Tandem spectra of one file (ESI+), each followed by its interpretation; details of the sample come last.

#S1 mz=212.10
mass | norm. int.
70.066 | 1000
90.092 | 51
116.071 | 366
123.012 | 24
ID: Small ions: 116.071 C5H10NO2+, 90.092 C4H12NO+, 70.066 C4H8N+. Possible markers: 70.066 (proline immonium). Retention time: 9.5 min.

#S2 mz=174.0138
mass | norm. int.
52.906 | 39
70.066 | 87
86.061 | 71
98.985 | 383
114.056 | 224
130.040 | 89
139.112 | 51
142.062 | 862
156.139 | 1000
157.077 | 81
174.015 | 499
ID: Unknown. Retention time: 9.6 min.

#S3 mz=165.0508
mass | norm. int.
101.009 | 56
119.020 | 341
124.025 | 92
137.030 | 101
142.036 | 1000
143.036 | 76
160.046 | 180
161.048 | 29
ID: Probably not a sample metabolite as such: magnesium adduct ion, MgC6H9N2O2+. Confidence 0.94. Retention time: 9.6 min.

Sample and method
Organism or sample type: Flavobacterium_sp
Instrument: Q Exactive
Preparation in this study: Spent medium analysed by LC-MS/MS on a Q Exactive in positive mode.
Method: Q Exactive, positive mode, LC-MS/MS
Material: spent medium
Strain: URHB0058
Treatment: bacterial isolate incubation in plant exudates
Dataset: Avena isolates exudates uptake
MassIVE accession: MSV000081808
